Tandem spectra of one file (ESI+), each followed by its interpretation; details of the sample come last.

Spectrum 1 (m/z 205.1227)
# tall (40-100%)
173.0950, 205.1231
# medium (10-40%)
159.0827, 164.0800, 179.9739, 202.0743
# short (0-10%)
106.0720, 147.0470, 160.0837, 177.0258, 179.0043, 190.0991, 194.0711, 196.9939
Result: Tentative composition C13H17O2+. Retention 4.1 min.

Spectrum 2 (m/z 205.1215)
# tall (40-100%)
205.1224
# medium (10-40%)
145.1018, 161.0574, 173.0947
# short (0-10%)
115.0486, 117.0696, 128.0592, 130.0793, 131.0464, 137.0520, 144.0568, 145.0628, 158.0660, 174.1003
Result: Composition C13H17O2+; not identified further. This scan alone may not settle the call. Retention 4.1 min.

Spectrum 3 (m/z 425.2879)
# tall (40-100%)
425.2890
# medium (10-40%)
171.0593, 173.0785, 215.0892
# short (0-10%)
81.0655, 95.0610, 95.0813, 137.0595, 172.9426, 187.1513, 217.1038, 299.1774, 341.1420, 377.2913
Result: Tentative composition C22H42NaO6+. Retention 4.1 min.

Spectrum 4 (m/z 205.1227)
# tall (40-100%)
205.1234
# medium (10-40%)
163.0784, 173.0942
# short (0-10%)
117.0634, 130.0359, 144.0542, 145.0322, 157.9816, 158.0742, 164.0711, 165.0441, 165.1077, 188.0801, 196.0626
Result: Tentative composition C13H17O2+. Retention 4.1 min.

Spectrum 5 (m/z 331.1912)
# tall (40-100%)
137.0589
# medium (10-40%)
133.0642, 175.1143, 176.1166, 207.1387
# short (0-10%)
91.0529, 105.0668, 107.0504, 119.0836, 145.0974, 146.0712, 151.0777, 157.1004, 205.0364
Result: Tentatively dihydroguaiaretic acid, COc1cc(CC(C)C(C)Cc2ccc(O)c(OC)c2)ccc1O (C20H26O4, [M+H]+). This scan alone may not settle the call. Retention 4.2 min.
Annotated peaks: 133.0642 C9H9O+; 137.0589 C8H9O2+; 157.1004 C12H13+; 207.1387 C13H19O2+
Candidates for C20H26O4 [M+H]+, with the chance of each: dihydroguaiaretic acid, COc1cc(CC(C)C(C)Cc2ccc(O)c(OC)c2)ccc1O (67%); dimethylnordihydroguarierate acid, COc1ccc(CC(C)C(C)Cc2ccc(OC)c(O)c2)cc1O (3%); not listed (30%)

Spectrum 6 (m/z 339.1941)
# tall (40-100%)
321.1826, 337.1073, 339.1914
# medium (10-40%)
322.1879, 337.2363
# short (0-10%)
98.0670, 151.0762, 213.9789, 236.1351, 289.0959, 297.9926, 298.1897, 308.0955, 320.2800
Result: Ion C20H28NaO3+, likely [M+Na]+ of C20H28O3; structure open. This scan alone may not settle the call. Retention 4.3 min.
Annotated peaks: 151.0762 C9H11O2+; 321.1826 C20H26NaO2+ (loss of H2O); 339.1914 C20H28NaO3+ (precursor)
Candidates for C20H28O3 [M+Na]+, with the chance of each: CC(C)(O)c1ccc2c(c1)CCC1C(C)(C(=O)O)CCCC21C (27%); CC(C)c1ccc2c(c1)C(O)CC1C(C)(C(=O)O)CCCC21C (15%); not listed (58%)

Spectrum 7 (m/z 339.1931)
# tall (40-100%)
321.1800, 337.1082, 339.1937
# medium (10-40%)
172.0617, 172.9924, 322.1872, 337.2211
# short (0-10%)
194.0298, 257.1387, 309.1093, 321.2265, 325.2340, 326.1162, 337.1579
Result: Composition C20H28NaO3+; not identified further. This scan alone may not settle the call. Retention 4.3 min.

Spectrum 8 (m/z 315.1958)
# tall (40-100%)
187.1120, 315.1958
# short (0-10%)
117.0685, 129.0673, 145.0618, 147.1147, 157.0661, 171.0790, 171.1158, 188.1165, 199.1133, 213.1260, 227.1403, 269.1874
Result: Tentatively CC(C)c1ccc2c(c1)C(=O)CC1C(C)(C(=O)O)CCCC21C or a related isomer (C20H26O3, [M+H]+). This scan alone may not settle the call. Retention 4.5 min.
Annotated peaks: 187.1120 C13H15O+; 213.1260 C15H17O+; 315.1958 C20H27O3+ (precursor)
Candidates for C20H26O3 [M+H]+, with the chance of each: CC(C)c1ccc2c(c1)C(=O)CC1C(C)(C(=O)O)CCCC21C (40%); CC(C)c1ccc2c(c1)C(=O)CC1C(C)(OC=O)CCCC21C (11%); not listed (49%)

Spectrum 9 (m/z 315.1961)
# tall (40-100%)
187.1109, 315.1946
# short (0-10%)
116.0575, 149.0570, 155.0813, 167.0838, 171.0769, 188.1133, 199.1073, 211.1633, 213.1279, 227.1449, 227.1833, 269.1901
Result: Tentatively CC(C)c1ccc2c(c1)C(=O)CC1C(C)(C(=O)O)CCCC21C or a related isomer (C20H26O3, [M+H]+). Likely class: Prenol lipids. Retention 4.5 min.
Annotated peaks: 187.1109 C13H15O+; 213.1279 C15H17O+; 269.1901 C19H25O+ (loss of CH2O2); 315.1946 C20H27O3+ (precursor)
Candidates for C20H26O3 [M+H]+, with the chance of each: CC(C)c1ccc2c(c1)C(=O)CC1C(C)(C(=O)O)CCCC21C (45%); CC(C)c1ccc2c(c1)C(=O)C(O)C1C(C)(C=O)CCCC21C (4%); not listed (51%)

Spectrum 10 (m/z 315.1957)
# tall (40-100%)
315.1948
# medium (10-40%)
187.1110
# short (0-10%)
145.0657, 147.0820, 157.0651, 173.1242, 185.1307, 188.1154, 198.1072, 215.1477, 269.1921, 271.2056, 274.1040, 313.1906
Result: [M+H]+ of C20H26O3; probably CC(C)c1ccc2c(c1)C(=O)CC1C(C)(C(=O)O)CCCC21C or a near isomer. Retention 4.5 min.

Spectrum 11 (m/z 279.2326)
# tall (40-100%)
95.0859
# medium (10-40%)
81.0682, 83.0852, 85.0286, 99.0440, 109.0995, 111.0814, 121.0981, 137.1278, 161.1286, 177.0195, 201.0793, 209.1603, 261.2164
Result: Composition C18H31O2+; not identified further. Much of the strong signal is not assigned to this ion. Retention 4.8 min.

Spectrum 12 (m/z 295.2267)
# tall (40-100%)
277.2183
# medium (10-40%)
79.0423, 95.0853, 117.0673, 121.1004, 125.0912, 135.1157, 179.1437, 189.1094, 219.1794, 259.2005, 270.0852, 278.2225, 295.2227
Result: Composition C18H31O3+; not identified further. Retention 4.9 min.

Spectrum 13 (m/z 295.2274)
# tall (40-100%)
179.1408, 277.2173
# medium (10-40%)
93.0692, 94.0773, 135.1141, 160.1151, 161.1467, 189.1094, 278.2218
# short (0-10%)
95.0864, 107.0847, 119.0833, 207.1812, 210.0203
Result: Ion C18H31O3+, likely [M+H]+ of C18H30O3; structure open. Retention 4.9 min.

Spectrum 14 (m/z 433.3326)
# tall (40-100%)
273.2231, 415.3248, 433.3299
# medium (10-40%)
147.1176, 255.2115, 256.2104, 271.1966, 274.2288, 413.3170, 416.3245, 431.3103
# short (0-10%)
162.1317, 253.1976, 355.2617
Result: Tentative composition C27H45O4+. This scan alone may not settle the call. Retention 5.0 min.

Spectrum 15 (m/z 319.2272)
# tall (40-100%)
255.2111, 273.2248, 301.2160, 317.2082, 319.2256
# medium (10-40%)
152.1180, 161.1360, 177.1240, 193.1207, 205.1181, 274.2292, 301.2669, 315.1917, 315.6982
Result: Ion C20H31O3+, likely [M+H]+ of C20H30O3; structure open. Retention 5.0 min.

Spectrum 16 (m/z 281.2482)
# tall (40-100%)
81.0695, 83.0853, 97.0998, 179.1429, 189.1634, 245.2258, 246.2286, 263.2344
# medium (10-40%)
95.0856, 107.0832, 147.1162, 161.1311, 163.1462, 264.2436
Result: Composition C18H33O2+; not identified further. This scan alone may not settle the call. Retention 5.0 min.

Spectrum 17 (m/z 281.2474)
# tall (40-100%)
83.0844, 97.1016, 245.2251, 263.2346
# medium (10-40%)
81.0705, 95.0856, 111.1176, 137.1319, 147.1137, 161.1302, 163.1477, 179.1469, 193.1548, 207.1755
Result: Ion C18H33O2+, likely [M+H]+ of C18H32O2; structure open. Likely class: Fatty Acyls. Retention 5.1 min.
Annotated peaks: 81.0705 C6H9+; 83.0844 C6H11+; 95.0856 C7H11+; 97.1016 C7H13+; 111.1176 C8H15+; 137.1319 C10H17+; 163.1477 C12H19+; 207.1755 C14H23O+ (loss of C4H10O); 245.2251 C18H29+ (loss of 2 H2O)

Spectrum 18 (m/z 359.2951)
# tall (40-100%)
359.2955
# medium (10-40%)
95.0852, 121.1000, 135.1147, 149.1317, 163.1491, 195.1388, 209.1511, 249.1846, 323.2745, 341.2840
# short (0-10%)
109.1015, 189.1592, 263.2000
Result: Tentatively Lithocholic acid, CC(CCC(=O)O)C1CCC2C3CCC4CC(O)CCC4(C)C3CCC12C or a related isomer (C24H40O3, [M+H-H2O]+). Likely class: Steroids and steroid derivatives. Retention 5.2 min.
Annotated peaks: 95.0852 C7H11+; 109.1015 C8H13+; 121.1000 C9H13+; 149.1317 C11H17+; 195.1388 C12H19O2+; 249.1846 C16H25O2+; 263.2000 C17H27O2+ (loss of C7H12); 323.2745 C24H35+ (loss of 2 H2O); 341.2840 C24H37O+ (loss of H2O); 359.2955 C24H39O2+ (precursor)

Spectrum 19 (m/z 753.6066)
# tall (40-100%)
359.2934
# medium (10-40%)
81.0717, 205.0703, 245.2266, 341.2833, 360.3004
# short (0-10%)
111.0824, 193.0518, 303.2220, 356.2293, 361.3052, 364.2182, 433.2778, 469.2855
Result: Tentative composition C48H81O6+. Retention 5.2 min.
Annotated peaks: 205.0703 C8H13O6+; 245.2266 C18H29+; 341.2833 C24H37O+; 359.2934 C24H39O2+; 360.3004 C24H40O2+•

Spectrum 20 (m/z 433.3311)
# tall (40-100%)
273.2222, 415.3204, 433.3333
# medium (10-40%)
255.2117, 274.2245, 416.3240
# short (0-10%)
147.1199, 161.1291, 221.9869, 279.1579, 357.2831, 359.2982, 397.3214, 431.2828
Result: Ion C27H45O4+, likely [M+H]+ of C27H44O4; structure open. Retention 5.2 min.
Annotated peaks: 255.2117 C19H27+; 273.2222 C19H29O+; 279.1579 C16H23O4+; 415.3204 C27H43O3+ (loss of H2O); 433.3333 C27H45O4+ (precursor)
Candidates for C27H44O4 [M+H]+, with the chance of each: CC1COC(C2(O)OC3CC4C5CCC6CC(O)CCC6(C)C5CCC4(C)C3C2C)C1 (21%); CC1COC2(OC3CC4C5CCC6CC(O)CCC6(C)C5CCC4(C)C3C2C)C(O)C1 (9%); Barbourgenin, CC1C2C(CC3C4CCC5CC(O)CCC5(C)C4CCC32C)OC12CCC(CO)CO2 (6%); CC1COC2(OC3CC4C5CCC6CC(O)CCC6(C)C5CCC4(C)C3C2C)C1CO (4%); not listed (60%)

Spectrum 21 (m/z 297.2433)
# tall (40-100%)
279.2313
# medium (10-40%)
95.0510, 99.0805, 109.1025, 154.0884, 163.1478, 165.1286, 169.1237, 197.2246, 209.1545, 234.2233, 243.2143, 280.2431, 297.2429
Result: Composition C18H33O3+; not identified further. Retention 5.3 min.

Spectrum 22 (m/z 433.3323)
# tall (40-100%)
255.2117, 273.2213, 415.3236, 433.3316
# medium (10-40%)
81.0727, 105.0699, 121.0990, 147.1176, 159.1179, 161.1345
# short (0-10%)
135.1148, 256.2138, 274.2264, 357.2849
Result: Composition C27H45O4+; not identified further. This scan alone may not settle the call. Retention 5.3 min.
Annotated peaks: 105.0699 C8H9+; 147.1176 C11H15+; 255.2117 C19H27+; 273.2213 C19H29O+; 433.3316 C27H45O4+ (precursor)
Candidates for C27H44O4 [M+H]+, with the chance of each: CC1COC(C2(O)OC3CC4C5CCC6CC(O)CCC6(C)C5CCC4(C)C3C2C)C1 (14%); CC1COC2(OC3CC4C5CCC6CC(O)CCC6(C)C5CCC4(C)C3C2C)C1CO (10%); CC1COC2(OC3CC4C5CCC6CC(O)CCC6(C)C5CCC4(C)C3C2C)C(O)C1 (6%); Barbourgenin, CC1C2C(CC3C4CCC5CC(O)CCC5(C)C4CCC32C)OC12CCC(CO)CO2 (3%); not listed (67%)

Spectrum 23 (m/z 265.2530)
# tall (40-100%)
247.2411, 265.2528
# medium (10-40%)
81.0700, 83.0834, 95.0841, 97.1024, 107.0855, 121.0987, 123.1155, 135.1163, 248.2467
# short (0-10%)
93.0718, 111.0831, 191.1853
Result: Composition C18H33O+; not identified further. This scan alone may not settle the call. Retention 5.4 min.

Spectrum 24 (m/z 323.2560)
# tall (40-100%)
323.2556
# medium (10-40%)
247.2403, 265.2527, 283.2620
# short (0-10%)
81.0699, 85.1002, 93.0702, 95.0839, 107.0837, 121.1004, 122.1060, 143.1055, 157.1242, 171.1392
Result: Tentative composition C20H35O3+. This scan alone may not settle the call. Retention 5.4 min.
Annotated peaks: 81.0699 C6H9+; 85.1002 C6H13+; 93.0702 C7H9+; 121.1004 C9H13+; 143.1055 C8H15O2+; 247.2403 C18H31+ (loss of C2H4O3); 265.2527 C18H33O+ (loss of C2H2O2); 323.2556 C20H35O3+ (precursor)
Candidates for C20H34O3 [M+H]+, with the chance of each: oxiren-2-yl (Z)-octadec-9-enoate, CCCCCCCCC=CCCCCCCCC(=O)OC1=CO1 (15%); not listed (85%)

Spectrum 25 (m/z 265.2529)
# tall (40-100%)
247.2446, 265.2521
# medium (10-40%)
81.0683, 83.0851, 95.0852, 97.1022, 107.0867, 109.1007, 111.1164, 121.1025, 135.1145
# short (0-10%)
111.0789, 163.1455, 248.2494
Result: Composition C18H33O+; not identified further. Retention 5.4 min.

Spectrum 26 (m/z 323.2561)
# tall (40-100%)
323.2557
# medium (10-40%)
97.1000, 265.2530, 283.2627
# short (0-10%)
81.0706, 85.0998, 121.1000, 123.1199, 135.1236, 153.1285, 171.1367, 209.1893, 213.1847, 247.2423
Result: Tentative composition C18H36NaO3+. Retention 5.4 min.
Annotated peaks: 81.0706 C6H9+; 97.1000 C7H13+; 121.1000 C9H13+; 171.1367 C10H19O2+; 209.1893 C14H25O+; 213.1847 C13H25O2+; 247.2423 C18H31+ (loss of H5NaO3); 265.2530 C18H33O+ (loss of H3NaO2); 283.2627 C18H35O2+ (loss of HNaO); 323.2557 C18H36NaO3+ (precursor)

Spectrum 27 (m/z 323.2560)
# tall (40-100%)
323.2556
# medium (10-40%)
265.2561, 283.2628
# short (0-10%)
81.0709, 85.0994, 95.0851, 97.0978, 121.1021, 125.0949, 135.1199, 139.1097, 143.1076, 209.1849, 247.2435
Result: Tentative composition C18H36NaO3+. Retention 5.5 min.
Annotated peaks: 81.0709 C6H9+; 95.0851 C7H11+; 121.1021 C9H13+; 125.0949 C8H13O+; 139.1097 C7H16NaO+; 143.1076 C8H15O2+; 247.2435 C18H31+ (loss of H5NaO3); 283.2628 C18H35O2+ (loss of HNaO); 323.2556 C18H36NaO3+ (precursor)

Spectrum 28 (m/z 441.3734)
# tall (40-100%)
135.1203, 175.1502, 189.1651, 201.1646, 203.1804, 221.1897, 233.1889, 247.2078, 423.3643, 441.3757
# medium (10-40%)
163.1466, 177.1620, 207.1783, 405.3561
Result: Composition C30H49O2+; not identified further. Retention 5.6 min.

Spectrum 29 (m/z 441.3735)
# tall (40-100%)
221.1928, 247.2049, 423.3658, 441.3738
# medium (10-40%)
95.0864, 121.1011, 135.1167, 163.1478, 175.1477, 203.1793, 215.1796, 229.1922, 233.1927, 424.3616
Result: Composition C30H49O2+; not identified further. Retention 5.6 min.
